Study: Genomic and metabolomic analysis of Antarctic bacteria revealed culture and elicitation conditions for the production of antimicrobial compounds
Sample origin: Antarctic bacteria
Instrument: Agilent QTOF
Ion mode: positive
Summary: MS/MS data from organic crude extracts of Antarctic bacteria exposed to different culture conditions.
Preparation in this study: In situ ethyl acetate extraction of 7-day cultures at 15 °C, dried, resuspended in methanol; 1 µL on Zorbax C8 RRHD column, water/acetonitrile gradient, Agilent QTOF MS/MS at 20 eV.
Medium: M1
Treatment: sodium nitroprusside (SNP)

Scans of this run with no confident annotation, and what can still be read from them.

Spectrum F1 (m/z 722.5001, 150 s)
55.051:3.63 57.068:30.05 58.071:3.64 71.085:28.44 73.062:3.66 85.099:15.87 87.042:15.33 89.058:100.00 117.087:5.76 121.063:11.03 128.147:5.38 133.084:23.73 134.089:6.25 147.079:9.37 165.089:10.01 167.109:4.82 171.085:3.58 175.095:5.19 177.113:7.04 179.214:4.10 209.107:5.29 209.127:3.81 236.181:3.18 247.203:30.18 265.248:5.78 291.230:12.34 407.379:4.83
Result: Tentatively CCCCCCCCCc1ccc(OCCOCCOCCOCCOCCOCCOCCOCCOCCOCCOCCO)cc1 or a related isomer (C37H68O12, [M+NH4]+). (p = 0.52).
Peaks: 57.068 C4H9+; 71.085 C5H11+; 87.042 C4H7O2+; 89.058 C4H9O2+; 121.063 C8H9O+; 133.084 C6H13O3+; 147.079 C10H11O+; 165.089 C10H13O2+; 175.095 C8H15O4+; 177.113 C8H17O4+; 247.203 C17H27O+; 291.230 C19H31O2+
Candidates for C37H68O12 [M+NH4]+, with the chance of each: CCCCCCCCCc1ccc(OCCOCCOCCOCCOCCOCCOCCOCCOCCOCCOCCO)cc1: 0.37; CCCCCCC(C)(C)c1ccc(OCCOCCOCCOCCOCCOCCOCCOCCOCCOCCOCCO)cc1: 0.11; CCC(C)CCC(CC)c1ccc(OCCOCCOCCOCCOCCOCCOCCOCCOCCOCCOCCO)cc1: 0.06; none of these: 0.46

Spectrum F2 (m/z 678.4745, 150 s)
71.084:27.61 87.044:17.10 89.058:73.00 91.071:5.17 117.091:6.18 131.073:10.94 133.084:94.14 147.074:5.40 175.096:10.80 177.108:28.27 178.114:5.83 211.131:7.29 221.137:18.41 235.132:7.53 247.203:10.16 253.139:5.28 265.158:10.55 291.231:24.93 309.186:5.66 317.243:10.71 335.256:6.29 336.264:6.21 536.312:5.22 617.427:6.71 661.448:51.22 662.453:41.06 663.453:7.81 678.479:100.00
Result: Tentative composition C35H68NO11+. (p = 0.68).
Peaks: 71.084 C5H11+; 87.044 C4H7O2+; 89.058 C4H9O2+; 117.091 C6H13O2+; 133.084 C6H13O3+; 175.096 C8H15O4+; 211.131 C12H19O3+; 221.137 C10H21O5+; 235.132 C14H19O3+; 247.203 C17H27O+; 265.158 C19H21O+; 291.231 C19H31O2+; 309.186 C21H25O2+; 335.256 C21H35O3+; 617.427 C33H61O10+ loss of C2H7NO; 661.448 C35H65O11+ loss of NH3; 678.479 C35H68NO11+ (precursor)
Candidates for C35H64O11 [M+NH4]+, with the chance of each: CCCCCCCCCc1ccc(OCCOCCOCCOCCOCCOCCOCCOCCOCCOCCO)cc1: 0.43; none of these: 0.57

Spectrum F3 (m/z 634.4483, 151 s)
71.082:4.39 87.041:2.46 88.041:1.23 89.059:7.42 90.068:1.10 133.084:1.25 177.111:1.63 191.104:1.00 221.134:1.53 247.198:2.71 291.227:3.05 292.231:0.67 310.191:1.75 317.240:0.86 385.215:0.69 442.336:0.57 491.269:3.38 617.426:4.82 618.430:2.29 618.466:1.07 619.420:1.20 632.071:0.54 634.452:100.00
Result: Likely Nonoxynol-9, CCCCCCCCCc1ccc(OCCOCCOCCOCCOCCOCCOCCOCCOCCO)cc1 (C33H60O10, [M+NH4]+). Likely class: Phenol ethers. (p = 0.71).
Peaks: 89.059 C4H9O2+ from *CCOCCO; 133.084 C6H13O3+ from *CCOCCOCCO; 177.111 C8H17O4+ from *CCOCCOCCOCCO; 191.104 C12H15O2+; 221.134 C17H17+; 617.426 C33H61O10+ loss of NH3; 634.452 C33H64NO10+ (precursor)
Candidates for C33H60O10 [M+NH4]+, with the chance of each: Nonoxynol-9, CCCCCCCCCc1ccc(OCCOCCOCCOCCOCCOCCOCCOCCOCCO)cc1: 0.71; none of these: 0.29

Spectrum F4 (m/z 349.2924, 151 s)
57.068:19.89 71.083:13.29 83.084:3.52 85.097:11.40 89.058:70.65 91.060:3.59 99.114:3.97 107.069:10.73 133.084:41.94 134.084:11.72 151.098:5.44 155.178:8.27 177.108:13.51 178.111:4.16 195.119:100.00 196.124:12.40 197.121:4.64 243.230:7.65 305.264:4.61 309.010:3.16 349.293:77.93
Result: Tentative composition C19H41O5+. Much of the strong signal is not assigned to this ion.

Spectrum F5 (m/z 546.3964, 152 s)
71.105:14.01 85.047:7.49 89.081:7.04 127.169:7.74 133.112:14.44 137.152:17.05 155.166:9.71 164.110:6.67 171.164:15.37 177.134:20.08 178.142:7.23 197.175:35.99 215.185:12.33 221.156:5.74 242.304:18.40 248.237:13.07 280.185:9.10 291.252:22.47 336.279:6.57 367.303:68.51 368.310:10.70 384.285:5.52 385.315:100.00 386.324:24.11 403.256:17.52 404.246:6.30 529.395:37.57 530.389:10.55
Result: Ion formula C29H56NO8+; adduct and structure open. This scan alone may not settle the call. (p = 0.97).
Peaks: 178.142 C8H20NO3+; 248.237 C17H30N+; 291.252 C16H35O4+; 386.324 C22H44NO4+ loss of C7H12O4

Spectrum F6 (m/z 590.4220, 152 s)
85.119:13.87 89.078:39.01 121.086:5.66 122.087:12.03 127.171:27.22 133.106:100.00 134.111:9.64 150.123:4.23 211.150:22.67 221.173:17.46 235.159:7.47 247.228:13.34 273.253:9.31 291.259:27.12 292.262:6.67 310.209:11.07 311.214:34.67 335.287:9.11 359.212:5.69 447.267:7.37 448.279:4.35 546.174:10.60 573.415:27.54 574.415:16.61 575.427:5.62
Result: Tentative composition C31H60NO9+. This scan alone may not settle the call. Much of the strong signal is not assigned to this ion.

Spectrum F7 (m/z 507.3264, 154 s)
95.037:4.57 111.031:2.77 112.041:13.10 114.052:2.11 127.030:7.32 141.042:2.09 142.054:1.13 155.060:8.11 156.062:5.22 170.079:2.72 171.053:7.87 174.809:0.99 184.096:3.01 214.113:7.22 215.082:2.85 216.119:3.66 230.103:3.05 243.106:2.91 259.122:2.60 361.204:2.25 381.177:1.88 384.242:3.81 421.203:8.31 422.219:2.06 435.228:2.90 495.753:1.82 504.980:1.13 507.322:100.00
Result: Tentative composition C27H48NaO7+. This ion alone may not settle the call.

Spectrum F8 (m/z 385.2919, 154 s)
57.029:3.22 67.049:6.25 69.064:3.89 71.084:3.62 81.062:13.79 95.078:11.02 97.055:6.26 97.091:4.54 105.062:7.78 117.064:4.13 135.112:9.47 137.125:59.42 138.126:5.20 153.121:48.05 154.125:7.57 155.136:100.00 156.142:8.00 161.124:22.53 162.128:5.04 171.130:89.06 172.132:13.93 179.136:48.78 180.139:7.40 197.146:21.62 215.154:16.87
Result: Tentative composition C20H42NaO5+. This ion alone may not settle the call. Much of the strong signal is not assigned to this ion.

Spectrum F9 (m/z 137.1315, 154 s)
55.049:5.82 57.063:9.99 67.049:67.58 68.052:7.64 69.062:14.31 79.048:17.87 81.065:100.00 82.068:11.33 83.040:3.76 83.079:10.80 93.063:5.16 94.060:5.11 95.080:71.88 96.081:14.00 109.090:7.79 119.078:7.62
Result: Ion formula C10H17+; adduct and structure open. This scan alone may not settle the call. Much of the strong signal is not assigned to this ion.

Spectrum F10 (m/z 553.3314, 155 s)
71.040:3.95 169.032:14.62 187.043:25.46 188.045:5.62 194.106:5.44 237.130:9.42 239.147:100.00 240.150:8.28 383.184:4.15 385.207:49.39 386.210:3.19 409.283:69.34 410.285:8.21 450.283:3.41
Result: Likely formula C28H50O9 ([M+Na]+, ion C28H50NaO9+). Likely class: Fatty Acyls. This scan alone may not settle the call. (p = 0.93).
Peaks: 169.032 C4H9O7+; 187.043 C4H11O8+; 239.147 C10H23O6+
Candidates for C28H50O9 [M+Na]+, with the chance of each: CCCCCCC=CCC(CC(=O)OC(CCCCCCC)CC(=O)O)OC1OC(C)C(O)C(O)C1O: 0.30; CCCCC=CCC(CC(=O)OC(CCCCCCCCC)CC(=O)O)OC1OC(C)C(O)C(O)C1O: 0.05; none of these: 0.65

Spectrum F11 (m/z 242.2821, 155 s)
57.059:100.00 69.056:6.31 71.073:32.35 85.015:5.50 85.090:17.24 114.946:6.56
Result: Ion formula C16H36N+; adduct and structure open. This scan alone may not settle the call. Much of the strong signal is not assigned to this ion.

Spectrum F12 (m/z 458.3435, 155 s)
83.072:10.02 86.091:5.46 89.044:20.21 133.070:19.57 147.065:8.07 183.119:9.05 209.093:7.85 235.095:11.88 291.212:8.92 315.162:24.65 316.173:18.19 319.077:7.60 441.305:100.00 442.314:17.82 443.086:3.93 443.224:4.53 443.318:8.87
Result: Tentative composition C25H48NO6+. This ion alone may not settle the call.

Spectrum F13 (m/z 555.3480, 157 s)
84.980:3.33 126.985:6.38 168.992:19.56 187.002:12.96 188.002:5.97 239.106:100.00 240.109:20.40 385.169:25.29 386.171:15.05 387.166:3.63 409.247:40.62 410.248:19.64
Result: Ion formula C28H52NaO9+; adduct and structure open. This scan alone may not settle the call.

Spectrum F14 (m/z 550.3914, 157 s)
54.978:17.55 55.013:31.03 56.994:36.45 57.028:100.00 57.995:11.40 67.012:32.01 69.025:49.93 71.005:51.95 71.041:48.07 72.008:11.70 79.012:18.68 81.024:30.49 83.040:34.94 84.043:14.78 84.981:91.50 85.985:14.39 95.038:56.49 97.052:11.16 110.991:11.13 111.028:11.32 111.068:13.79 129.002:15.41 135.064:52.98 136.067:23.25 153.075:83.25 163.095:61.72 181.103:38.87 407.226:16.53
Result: Ion formula C28H56NO9+; adduct and structure open. This scan alone may not settle the call. Much of the strong signal is not assigned to this ion.

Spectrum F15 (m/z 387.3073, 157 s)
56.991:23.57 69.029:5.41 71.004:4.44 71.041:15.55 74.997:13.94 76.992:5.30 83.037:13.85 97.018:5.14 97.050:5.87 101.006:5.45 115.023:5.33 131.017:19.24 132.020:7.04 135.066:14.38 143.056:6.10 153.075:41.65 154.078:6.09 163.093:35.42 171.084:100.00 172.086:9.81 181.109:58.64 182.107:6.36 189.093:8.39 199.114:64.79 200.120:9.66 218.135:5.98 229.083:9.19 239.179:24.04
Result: Tentative composition C22H43O5+. This scan alone may not settle the call. Much of the strong signal is not assigned to this ion.

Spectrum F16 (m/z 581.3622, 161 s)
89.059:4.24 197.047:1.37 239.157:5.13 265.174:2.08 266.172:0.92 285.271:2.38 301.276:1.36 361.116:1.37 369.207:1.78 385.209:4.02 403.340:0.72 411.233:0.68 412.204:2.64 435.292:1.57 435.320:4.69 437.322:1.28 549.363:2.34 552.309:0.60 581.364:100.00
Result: Likely formula C30H54O9 ([M+Na]+, ion C30H54NaO9+). Likely class: Fatty Acyls. This scan alone may not settle the call. (p = 0.92).
Peaks: 89.059 C4H9O2+; 265.174 C14H26NaO3+; 301.276 C18H37O3+; 369.207 C16H33O9+; 403.340 C23H47O5+ loss of C7H7NaO4; 435.292 C22H43O8+ loss of C8H11NaO; 581.364 C30H54NaO9+ (precursor)
Candidates for C30H54O9 [M+Na]+, with the chance of each: CCCCCCCC=CC(CC(=O)O)OC(=O)CC(CCCCCCCCC)OC1OC(C)C(O)C(O)C1O (in silico): 0.12; CCCCCCC=CCCCC(CC(=O)OC(CCCCCCC)CC(=O)O)OC1OC(C)C(O)C(O)C1O: 0.05; none of these: 0.83

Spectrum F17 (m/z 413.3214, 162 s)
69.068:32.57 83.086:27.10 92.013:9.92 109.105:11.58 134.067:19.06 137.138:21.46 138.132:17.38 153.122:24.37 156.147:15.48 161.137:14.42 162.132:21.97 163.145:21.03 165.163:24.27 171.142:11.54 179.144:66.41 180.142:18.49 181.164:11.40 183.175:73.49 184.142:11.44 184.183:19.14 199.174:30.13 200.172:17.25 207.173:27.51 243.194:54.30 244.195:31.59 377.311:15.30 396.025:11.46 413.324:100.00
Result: Tentative composition C24H45O5+. This scan alone may not settle the call.

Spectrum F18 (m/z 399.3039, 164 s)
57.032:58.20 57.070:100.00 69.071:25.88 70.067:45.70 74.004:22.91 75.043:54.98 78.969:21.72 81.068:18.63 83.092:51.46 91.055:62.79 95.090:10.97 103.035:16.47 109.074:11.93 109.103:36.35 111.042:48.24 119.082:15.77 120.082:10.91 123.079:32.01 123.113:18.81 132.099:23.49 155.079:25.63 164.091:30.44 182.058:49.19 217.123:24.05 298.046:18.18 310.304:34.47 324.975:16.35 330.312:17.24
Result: Fragments with one fitting formula: 75.043 C3H7O2+, 57.070 C4H9+, 57.032 C3H5O+. Formula: undetermined. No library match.

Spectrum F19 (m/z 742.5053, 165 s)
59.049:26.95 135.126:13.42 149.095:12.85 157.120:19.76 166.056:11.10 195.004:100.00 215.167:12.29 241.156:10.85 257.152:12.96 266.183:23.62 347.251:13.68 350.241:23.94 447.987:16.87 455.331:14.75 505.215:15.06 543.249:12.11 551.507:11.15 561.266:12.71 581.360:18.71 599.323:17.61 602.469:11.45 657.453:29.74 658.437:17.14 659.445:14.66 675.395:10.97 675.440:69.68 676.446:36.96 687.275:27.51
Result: Tentative composition C40H72NO11+. This scan alone may not settle the call. (p = 0.80).
Peaks: 59.049 C3H7O+; 149.095 C10H13O+; 157.120 C9H17O2+; 241.156 C17H21O+; 257.152 C17H21O2+; 455.331 C26H47O6+; 551.507 C35H67O4+ loss of C5H5NO7; 657.453 C36H65O10+ loss of C4H7NO; 659.445 C39H63O8+ loss of CH9NO3; 675.440 C39H63O9+ loss of CH9NO2; 676.446 C38H62NO9+ loss of C2H10O2
